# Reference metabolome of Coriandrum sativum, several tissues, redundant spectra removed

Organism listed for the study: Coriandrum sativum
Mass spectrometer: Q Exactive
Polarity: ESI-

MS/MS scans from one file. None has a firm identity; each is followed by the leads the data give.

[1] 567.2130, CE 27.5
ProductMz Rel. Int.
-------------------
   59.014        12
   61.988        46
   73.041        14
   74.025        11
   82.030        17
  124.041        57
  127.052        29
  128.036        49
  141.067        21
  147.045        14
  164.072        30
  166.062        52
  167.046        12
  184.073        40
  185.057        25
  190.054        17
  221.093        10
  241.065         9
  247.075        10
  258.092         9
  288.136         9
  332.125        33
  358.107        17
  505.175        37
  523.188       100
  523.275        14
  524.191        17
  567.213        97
Fragments with one fitting formula: 141.067 C6H9N2O2-, 128.036 C5H6NO3-, 127.052 C5H7N2O2-, 124.041 C6H6NO2-, 82.030 C4H4NO-, 74.025 C2H4NO2-, 73.041 C2H5N2O-, 59.014 C2H3O2-. Formula candidates: C25H35N4O9S- 0.12.

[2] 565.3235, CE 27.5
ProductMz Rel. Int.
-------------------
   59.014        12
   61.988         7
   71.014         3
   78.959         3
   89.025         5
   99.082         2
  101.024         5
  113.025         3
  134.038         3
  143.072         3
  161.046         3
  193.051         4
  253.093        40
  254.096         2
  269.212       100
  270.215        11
Fragments with one fitting formula: 101.024 C4H5O3-, 59.014 C2H3O2-. Formula candidates: C28H45N4O8- 0.39; C26H50N2O9P- 0.20.

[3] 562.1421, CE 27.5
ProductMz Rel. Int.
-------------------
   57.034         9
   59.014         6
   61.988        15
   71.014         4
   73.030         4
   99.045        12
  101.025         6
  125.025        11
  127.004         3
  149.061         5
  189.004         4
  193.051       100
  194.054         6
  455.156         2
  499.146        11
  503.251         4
Fragments with one fitting formula: 125.025 C6H5O3-, 101.025 C4H5O3-, 99.045 C5H7O2-, 59.014 C2H3O2-, 57.034 C3H5O-.
